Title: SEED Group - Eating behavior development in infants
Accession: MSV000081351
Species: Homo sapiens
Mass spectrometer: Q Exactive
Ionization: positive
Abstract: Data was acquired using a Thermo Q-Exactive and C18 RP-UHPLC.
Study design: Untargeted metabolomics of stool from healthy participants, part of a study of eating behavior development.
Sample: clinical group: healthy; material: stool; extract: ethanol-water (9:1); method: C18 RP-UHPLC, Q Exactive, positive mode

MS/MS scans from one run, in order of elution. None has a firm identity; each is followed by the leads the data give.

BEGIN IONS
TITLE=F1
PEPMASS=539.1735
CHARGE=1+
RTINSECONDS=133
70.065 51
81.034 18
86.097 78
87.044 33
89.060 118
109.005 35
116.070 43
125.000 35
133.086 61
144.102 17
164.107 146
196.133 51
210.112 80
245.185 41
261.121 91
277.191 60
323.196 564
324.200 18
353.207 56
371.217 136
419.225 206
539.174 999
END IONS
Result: By mass alone: 164.107 C10H14NO+, 116.070 C5H10NO2+, 89.060 C4H9O2+, 87.044 C4H7O2+, 86.097 C5H12N+, 70.065 C4H8N+. No formula scored well. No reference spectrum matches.

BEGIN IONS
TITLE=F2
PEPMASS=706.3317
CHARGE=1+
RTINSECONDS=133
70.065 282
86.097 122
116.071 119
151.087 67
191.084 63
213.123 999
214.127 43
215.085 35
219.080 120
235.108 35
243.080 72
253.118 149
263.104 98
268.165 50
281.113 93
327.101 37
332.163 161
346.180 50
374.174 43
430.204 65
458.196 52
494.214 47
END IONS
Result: By mass alone: 151.087 C8H11N2O+, 116.071 C5H10NO2+, 86.097 C5H12N+, 70.065 C4H8N+. Tentative formulas, best first: C36H49N3NaO10+ 0.29. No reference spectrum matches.

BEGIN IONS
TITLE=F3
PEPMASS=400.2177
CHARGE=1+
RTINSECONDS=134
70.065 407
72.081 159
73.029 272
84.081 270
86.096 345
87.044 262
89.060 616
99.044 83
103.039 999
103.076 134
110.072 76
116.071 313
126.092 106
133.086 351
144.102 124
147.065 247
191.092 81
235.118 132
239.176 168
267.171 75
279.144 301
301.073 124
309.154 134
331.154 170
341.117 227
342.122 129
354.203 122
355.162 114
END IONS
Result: Tentative composition C16H34NO10+.
Annotated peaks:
73.029 C3H5O2+
87.044 C4H7O2+
89.060 C4H9O2+
99.044 C5H7O2+
103.039 C4H7O3+
103.076 C5H11O2+
147.065 C6H11O4+
191.092 C8H15O5+
235.118 C10H19O6+
279.144 C12H23O7+
309.154 C13H25O8+ (C3H9NO2 lost)

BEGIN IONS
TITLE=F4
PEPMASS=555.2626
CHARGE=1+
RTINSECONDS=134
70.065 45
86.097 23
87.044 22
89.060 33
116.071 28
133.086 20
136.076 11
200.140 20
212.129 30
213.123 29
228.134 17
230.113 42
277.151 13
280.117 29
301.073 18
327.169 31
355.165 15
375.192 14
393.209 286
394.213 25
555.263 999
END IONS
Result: Neutral losses: C6H10O5 to 393.209. By mass alone: 116.071 C5H10NO2+, 89.060 C4H9O2+, 87.044 C4H7O2+, 86.097 C5H12N+, 70.065 C4H8N+. No formula scored well. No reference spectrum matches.

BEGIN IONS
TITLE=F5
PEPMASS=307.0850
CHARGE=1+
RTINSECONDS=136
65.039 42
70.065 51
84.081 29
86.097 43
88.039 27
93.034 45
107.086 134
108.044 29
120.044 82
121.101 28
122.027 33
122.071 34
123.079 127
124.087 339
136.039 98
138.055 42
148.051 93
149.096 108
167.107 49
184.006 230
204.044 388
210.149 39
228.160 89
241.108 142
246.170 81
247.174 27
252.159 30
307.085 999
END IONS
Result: Tentatively Cc1cc(C)nc(NS(=O)(=O)c2ccc(NC=O)cc2)n1 (C13H14N4O3S, [M+H]+). Class: Benzene and substituted derivatives.
Ranked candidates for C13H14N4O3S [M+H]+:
Cc1cc(C)nc(NS(=O)(=O)c2ccc(NC=O)cc2)n1 0.69
something else 0.31
Annotated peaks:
65.039 C5H5+
70.065 C4H8N+
84.081 C5H10N+
88.039 C3H6NO2+
93.034 C6H5O+
107.086 C8H11+
108.044 C6H6NO+
120.044 C7H6NO+
121.101 C9H13+
122.027 C3H8NO2S+
122.071 C6H8N3+
123.079 C6H9N3+•
124.087 C6H10N3+
136.039 C7H6NO2+
138.055 C7H8NO2+
148.051 C7H6N3O+
149.096 C10H13O+
184.006 C7H6NO3S+
204.044 C6H10N3O3S+
241.108 C13H13N4O+ (H2O2S lost)
307.085 C13H15N4O3S+ (precursor)

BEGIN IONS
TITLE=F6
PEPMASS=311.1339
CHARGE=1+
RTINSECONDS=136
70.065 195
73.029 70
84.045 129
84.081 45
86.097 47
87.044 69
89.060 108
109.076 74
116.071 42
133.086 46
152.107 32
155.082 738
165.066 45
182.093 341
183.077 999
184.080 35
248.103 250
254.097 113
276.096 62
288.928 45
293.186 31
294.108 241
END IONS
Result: Neutral losses: NH3 to 294.108, C5H7NO3 to 182.093. Tentative formulas, best first: C13H19N4O5+ 0.65. If right, neutral C13H18N4O5, [M+H]+. If C13H19N4O5+: main product ions: 294.108 C13H16N3O5+, 248.103 C12H14N3O3+, 183.077 C8H11N2O3+, 182.093 C8H12N3O2+, 165.066 C8H9N2O2+, 155.082 C7H11N2O2+, 116.071 C5H10NO2+, 109.076 C6H9N2+, 89.060 C4H9O2+, 87.044 C4H7O2+, 86.097 C5H12N+, 84.081 C5H10N+, 84.045 C4H6NO+, 73.029 C3H5O2+, 70.065 C4H8N+. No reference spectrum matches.

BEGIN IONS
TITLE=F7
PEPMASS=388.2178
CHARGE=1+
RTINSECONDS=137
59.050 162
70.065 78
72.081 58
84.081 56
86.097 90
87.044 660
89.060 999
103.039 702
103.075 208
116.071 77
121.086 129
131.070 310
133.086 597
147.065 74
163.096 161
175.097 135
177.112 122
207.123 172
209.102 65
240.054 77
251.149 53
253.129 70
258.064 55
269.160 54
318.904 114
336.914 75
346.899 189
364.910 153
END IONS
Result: Tentative composition C15H34NO10+.
Ranked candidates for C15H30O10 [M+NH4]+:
O=C(O)OCCOCCOCCOCCOCCOCCOCCO 0.11
something else 0.89
Annotated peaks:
59.050 C3H7O+
87.044 C4H7O2+
89.060 C4H9O2+
103.039 C4H7O3+
103.075 C5H11O2+
121.086 C5H13O3+
131.070 C6H11O3+
147.065 C6H11O4+
163.096 C7H15O4+
175.097 C8H15O4+
177.112 C8H17O4+
207.123 C9H19O5+
209.102 C8H17O6+
251.149 C11H23O6+
253.129 C10H21O7+
269.160 C11H25O7+

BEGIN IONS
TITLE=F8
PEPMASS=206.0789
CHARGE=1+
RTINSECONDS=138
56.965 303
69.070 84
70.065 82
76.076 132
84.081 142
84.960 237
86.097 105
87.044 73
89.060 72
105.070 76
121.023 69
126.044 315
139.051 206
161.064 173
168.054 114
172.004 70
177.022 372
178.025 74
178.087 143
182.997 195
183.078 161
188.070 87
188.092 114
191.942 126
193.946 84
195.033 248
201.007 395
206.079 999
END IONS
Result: Composition C9H13NNaO3+; not identified further. This ion alone may not settle the call.

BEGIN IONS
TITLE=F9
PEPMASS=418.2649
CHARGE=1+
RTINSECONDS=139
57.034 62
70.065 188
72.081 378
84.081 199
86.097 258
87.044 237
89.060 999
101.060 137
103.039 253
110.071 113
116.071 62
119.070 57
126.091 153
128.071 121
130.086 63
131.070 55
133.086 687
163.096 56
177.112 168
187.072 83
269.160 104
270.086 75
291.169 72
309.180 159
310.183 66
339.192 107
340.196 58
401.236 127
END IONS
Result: Tentative composition C17H40NO10+. A better scan would help confirm this.
Annotated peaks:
57.034 C3H5O+
87.044 C4H7O2+
89.060 C4H9O2+
101.060 C5H9O2+
103.039 C4H7O3+
119.070 C5H11O3+
131.070 C6H11O3+
163.096 C7H15O4+
177.112 C8H17O4+
269.160 C11H25O7+
340.196 C14H30NO8+ (C3H10O2 lost)

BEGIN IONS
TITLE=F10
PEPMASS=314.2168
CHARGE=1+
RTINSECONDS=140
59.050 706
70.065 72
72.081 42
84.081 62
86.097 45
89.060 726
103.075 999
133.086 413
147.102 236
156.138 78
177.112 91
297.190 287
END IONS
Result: [M+NH4]+ of C13H28O7, probably hexaethylene glycol monomethyl ether, COCCOCCOCCOCCOCCOCCO. Class: Organooxygen compounds.
Ranked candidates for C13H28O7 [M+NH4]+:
hexaethylene glycol monomethyl ether, COCCOCCOCCOCCOCCOCCO 0.78
something else 0.22
Annotated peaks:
59.050 C3H7O+
89.060 C4H9O2+
103.075 C5H11O2+ (*CCOCCOC)
147.102 C7H15O3+ (*CCOCCOCCOC)
156.138 C9H18NO+
297.190 C13H29O7+ (NH3 lost)

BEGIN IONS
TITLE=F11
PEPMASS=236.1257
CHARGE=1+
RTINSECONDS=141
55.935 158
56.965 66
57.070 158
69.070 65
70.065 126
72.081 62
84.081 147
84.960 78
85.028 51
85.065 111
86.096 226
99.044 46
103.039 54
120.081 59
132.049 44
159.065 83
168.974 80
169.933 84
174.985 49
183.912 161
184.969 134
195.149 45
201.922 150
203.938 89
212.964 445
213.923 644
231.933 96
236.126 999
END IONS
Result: Tentative composition C11H19NNaO3+. This ion alone may not settle the call.

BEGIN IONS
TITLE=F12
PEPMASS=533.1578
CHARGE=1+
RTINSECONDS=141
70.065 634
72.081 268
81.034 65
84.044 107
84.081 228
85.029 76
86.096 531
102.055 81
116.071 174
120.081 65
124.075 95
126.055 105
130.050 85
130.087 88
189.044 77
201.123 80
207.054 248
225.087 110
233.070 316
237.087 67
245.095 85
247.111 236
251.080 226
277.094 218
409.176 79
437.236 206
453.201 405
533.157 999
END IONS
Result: Neutral losses: SO3 to 453.201. By mass alone: 130.087 C6H12NO2+, 130.050 C5H8NO3+, 126.055 C6H8NO2+, 124.075 C7H10NO+, 120.081 C8H10N+, 116.071 C5H10NO2+, 102.055 C4H8NO2+, 86.096 C5H12N+, 85.029 C4H5O2+, 84.081 C5H10N+, 84.044 C4H6NO+, 81.034 C5H5O+, 72.081 C4H10N+, 70.065 C4H8N+. No formula scored well. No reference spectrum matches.

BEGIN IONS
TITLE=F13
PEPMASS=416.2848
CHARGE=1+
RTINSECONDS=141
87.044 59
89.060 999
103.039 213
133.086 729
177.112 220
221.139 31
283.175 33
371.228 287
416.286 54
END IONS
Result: Likely formula C18H38O9 ([M+NH4]+, ion C18H42NO9+). Class: Organooxygen compounds.
Ranked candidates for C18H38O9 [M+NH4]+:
3,6,9,12,15,18,21,24-octaoxahexacosan-1-ol, CCOCCOCCOCCOCCOCCOCCOCCOCCO 0.41
something else 0.59
Annotated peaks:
87.044 C4H7O2+
89.060 C4H9O2+
103.039 C4H7O3+
177.112 C8H17O4+
371.228 C16H35O9+ (C2H7N lost)
416.286 C18H42NO9+ (precursor)

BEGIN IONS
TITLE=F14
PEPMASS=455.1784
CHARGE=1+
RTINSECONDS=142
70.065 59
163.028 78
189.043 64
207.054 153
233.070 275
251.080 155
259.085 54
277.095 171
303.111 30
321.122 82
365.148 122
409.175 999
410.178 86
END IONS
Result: Reads as metal adduct ion.

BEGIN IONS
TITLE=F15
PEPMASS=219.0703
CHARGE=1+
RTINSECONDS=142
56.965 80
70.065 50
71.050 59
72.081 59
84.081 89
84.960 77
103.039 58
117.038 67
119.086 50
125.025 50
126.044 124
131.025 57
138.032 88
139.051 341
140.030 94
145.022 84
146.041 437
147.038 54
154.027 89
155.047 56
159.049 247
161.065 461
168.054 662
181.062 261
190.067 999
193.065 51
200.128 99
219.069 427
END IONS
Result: Neutral losses: C2H4O2 to 159.049. By mass alone: 103.039 C4H7O3+, 71.050 C4H7O+. No formula scored well. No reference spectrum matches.

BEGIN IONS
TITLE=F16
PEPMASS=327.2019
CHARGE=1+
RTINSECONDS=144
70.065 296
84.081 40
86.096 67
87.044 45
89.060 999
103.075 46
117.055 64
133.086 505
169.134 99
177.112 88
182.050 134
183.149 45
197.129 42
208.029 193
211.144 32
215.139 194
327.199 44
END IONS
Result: By mass alone: 169.134 C9H17N2O+, 117.055 C5H9O3+, 89.060 C4H9O2+, 86.096 C5H12N+, 70.065 C4H8N+. Tentative formulas, best first: C15H27N4O4+ 0.14. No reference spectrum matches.

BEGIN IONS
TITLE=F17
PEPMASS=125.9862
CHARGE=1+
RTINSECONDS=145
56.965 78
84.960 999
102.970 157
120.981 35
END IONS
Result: Reads as calcium adduct ion (CaC3H4NO2+).

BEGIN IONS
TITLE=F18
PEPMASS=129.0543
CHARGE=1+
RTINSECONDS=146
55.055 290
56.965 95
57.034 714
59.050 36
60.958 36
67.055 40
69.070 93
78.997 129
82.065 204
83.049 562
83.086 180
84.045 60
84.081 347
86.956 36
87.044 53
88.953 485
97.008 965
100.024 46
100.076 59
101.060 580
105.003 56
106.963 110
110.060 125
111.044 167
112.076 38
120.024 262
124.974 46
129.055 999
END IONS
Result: Neutral losses: H2O to 111.044, CO to 101.060, CH2O2 to 83.049, C2H2O3 to 55.055. By mass alone: 111.044 C6H7O2+, 101.060 C5H9O2+, 87.044 C4H7O2+, 84.045 C4H6NO+, 83.049 C5H7O+, 69.070 C5H9+, 57.034 C3H5O+, 55.055 C4H7+. No formula scored well. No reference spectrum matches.

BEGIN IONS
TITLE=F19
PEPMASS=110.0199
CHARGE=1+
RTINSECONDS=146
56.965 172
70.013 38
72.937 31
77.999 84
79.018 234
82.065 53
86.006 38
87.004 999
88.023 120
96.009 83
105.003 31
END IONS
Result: No formula scored well. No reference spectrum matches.
